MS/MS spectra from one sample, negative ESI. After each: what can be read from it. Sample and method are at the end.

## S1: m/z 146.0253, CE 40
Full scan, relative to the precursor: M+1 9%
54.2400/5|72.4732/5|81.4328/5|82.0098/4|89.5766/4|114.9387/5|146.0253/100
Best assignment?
Best ion formula, uncertain: C8H4NO2-. This scan alone may not settle the call. It comes off at 62 s.

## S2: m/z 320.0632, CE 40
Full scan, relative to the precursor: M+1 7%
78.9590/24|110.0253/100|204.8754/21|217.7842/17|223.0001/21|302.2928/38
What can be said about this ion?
Composition C11H14NO10-; not identified further. This scan alone may not settle the call. Some main peaks are unassigned, so the spectrum may be mixed. It comes off at 64 s.

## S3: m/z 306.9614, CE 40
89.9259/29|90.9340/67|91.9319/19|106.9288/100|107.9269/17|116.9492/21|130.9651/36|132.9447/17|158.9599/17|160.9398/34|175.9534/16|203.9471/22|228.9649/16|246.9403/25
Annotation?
Likely inorganic or metal-containing ion. Estimated probability 0.80. It comes off at 64 s.

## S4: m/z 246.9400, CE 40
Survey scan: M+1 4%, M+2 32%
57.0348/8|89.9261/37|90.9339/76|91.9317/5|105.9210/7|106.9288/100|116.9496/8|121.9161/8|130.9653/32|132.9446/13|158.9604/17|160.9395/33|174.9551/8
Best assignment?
Likely inorganic or metal-containing ion. Estimated probability 0.80. It comes off at 65 s.

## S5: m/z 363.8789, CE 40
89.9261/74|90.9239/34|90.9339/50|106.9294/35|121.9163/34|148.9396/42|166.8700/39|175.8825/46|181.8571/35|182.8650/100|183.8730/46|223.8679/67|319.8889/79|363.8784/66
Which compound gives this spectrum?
Likely inorganic or metal-containing ion. Estimated probability 0.80. It comes off at 65 s.

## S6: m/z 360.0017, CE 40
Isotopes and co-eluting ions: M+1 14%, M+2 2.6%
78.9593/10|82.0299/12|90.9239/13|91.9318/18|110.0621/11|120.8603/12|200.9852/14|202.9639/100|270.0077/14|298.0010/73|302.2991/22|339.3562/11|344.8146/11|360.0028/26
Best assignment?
Likely inorganic or metal-containing ion. Estimated probability 0.80. It comes off at 65 s.

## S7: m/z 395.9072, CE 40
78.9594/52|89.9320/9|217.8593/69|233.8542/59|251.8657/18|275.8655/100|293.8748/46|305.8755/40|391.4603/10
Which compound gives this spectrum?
Likely inorganic or metal-containing ion. Estimated probability 0.80. It comes off at 65 s.

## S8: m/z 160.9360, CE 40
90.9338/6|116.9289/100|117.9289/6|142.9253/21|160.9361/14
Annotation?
Likely inorganic or metal-containing ion. Estimated probability 0.80. It comes off at 65 s.

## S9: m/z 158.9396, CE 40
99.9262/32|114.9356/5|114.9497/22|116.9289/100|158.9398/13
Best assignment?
Likely inorganic or metal-containing ion. Estimated probability 0.80. It comes off at 65 s.

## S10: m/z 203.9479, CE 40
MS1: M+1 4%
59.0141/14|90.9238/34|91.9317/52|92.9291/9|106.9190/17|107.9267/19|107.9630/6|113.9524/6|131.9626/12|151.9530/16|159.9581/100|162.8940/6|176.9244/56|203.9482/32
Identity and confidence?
Likely inorganic or metal-containing ion. Estimated probability 0.80. It comes off at 65 s.

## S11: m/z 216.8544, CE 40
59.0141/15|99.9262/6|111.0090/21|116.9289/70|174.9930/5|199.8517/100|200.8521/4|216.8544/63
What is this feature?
Likely inorganic or metal-containing ion. This scan alone may not settle the call. Estimated probability 0.78. It comes off at 65 s.

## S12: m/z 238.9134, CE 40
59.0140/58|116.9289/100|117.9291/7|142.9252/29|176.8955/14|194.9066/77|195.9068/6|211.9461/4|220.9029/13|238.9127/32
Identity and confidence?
Likely inorganic or metal-containing ion. Estimated probability 0.80. It comes off at 65 s.

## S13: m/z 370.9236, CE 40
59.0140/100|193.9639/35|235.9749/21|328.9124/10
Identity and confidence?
Likely inorganic or metal-containing ion. Estimated probability 0.80. It comes off at 66 s.

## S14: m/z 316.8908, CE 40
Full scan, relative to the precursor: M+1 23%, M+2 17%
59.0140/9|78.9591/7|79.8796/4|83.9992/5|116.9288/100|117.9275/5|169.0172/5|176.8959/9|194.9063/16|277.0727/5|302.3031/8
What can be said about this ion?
Likely inorganic or metal-containing ion. Estimated probability 0.80. It comes off at 66 s.

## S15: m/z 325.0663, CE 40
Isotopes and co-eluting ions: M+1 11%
52.9782/26|75.0291/23|168.0284/100 <C5H7NNaO4- (C6H7NO4 lost)>|248.0540/27 <C10H11NNaO5- (CH3NO3 lost)>|325.0647/76 <C11H14N2NaO8- precursor>
What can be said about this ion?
[M+Na-2H]- of C11H16N2O8; probably spaglumic acid, CC(=O)NC(CC(=O)O)C(=O)NC(CCC(=O)O)C(=O)O or a near isomer. Class: Carboxylic acids and derivatives. Another ion of the same compound would help confirm this. Estimated probability 0.83. It comes off at 66 s.

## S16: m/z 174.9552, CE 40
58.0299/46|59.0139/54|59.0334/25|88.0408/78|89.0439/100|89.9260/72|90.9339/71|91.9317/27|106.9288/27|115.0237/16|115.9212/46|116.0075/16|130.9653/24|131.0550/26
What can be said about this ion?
Likely inorganic or metal-containing ion. This scan alone may not settle the call. Estimated probability 0.78. The spectrum may be mixed. It comes off at 66 s.

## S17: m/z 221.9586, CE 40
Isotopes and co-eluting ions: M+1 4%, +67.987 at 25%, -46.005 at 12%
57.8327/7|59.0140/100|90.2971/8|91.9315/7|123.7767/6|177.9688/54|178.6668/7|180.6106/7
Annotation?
Likely inorganic or metal-containing ion. This scan alone may not settle the call. Estimated probability 0.78. It comes off at 66 s.

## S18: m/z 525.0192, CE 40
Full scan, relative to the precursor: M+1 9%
78.9595/100 <O3P->|80.0378/17|110.0375/18|111.0091/20 <C5H3O3->|147.0711/23|158.9264/52|189.9612/21|299.8327/20|302.2855/38|384.0009/25 <C9H12N3O10P2- (C2H8NO4P lost)>|525.0197/21 <C11H20N4O14P3- precursor>
Annotation?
Ion C11H20N4O14P3-, likely [M-H]- of C11H21N4O14P3; structure open. Class: Pyrimidine nucleotides. This scan alone may not settle the call. Estimated probability 0.90. It comes off at 66 s.
Chance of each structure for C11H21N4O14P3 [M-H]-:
- NCCOP(=O)(O)OP(=O)(O)OP(=O)(O)OCC1OC(n2ccc(N)nc2=O)C(O)C1O (in silico) (16%)
- NCCOP(=O)(OCC1OC(n2ccc(N)nc2=O)C(O)C1O)OP(=O)(O)OP(=O)(O)O (in silico) (3%)
- other (81%)

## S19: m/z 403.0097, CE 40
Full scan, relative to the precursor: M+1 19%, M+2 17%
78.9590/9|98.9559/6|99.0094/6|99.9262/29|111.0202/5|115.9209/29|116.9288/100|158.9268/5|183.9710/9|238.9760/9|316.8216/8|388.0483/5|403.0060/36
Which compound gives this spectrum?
Likely inorganic or metal-containing ion. Estimated probability 0.80. It comes off at 67 s.

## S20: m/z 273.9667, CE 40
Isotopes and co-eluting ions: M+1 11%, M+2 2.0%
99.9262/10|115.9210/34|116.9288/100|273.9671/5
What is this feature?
Likely inorganic or metal-containing ion. Estimated probability 0.80. It comes off at 67 s.

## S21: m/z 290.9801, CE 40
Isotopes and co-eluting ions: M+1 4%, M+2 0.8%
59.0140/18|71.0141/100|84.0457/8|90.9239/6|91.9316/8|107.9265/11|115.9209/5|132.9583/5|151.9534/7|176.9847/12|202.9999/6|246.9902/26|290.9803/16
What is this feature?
Neutral losses: CO2 to 246.9902. It comes off at 67 s.

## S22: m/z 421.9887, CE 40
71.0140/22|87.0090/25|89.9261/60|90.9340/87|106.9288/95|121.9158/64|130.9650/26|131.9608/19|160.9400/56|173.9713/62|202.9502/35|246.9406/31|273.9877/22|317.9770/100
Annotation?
Likely inorganic or metal-containing ion. Estimated probability 0.80. It comes off at 67 s.

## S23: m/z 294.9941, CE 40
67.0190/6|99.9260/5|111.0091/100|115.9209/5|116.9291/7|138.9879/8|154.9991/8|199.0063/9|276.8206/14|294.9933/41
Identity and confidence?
Tentative formulas, best first: C12H9O5P2- (53% of fragment height). It comes off at 67 s.

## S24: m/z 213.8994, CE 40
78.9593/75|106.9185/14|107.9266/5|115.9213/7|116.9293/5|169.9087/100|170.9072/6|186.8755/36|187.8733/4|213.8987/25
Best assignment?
Likely inorganic or metal-containing ion. Estimated probability 0.80. It comes off at 68 s.

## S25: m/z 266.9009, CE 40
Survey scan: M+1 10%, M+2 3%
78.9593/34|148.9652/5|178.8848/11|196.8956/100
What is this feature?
Likely inorganic or metal-containing ion. Estimated probability 0.80. It comes off at 68 s.

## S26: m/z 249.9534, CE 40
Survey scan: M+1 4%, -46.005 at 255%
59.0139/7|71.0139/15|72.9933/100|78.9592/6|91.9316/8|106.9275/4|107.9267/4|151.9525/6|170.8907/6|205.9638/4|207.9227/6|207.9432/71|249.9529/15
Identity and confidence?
Neutral losses: C2H2O to 207.9432. It comes off at 68 s.

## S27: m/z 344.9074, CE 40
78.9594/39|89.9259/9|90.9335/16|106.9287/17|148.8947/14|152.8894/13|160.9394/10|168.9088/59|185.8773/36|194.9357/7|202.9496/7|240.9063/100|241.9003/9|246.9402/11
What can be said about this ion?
Likely inorganic or metal-containing ion. Estimated probability 0.80. The spectrum may be mixed. It comes off at 68 s.

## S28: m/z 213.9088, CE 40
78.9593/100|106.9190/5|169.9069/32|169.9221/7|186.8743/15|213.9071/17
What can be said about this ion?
Likely inorganic or metal-containing ion. Estimated probability 0.80. The spectrum may be mixed. It comes off at 68 s.

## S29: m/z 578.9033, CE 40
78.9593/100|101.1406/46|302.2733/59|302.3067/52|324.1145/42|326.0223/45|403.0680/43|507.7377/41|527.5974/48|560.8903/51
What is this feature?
Best ion formula, uncertain: C13H23Cl6O8P2-. This scan alone may not settle the call. Some main peaks are unassigned, so the spectrum may be mixed. It comes off at 68 s.

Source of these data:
Species: Mus musculus
Mass spectrometer: Thermo Q Exactive HF hybrid Orbitrap
Study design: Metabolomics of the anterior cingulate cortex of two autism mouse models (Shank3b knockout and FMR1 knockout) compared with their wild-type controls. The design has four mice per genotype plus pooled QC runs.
Sample: material: anterior cingulate cortex; strain: FVB129 (wild-type control for FMR1); genotype: wild type; treatment: WT; sample source: Anterior Cingulate Cortex
Study: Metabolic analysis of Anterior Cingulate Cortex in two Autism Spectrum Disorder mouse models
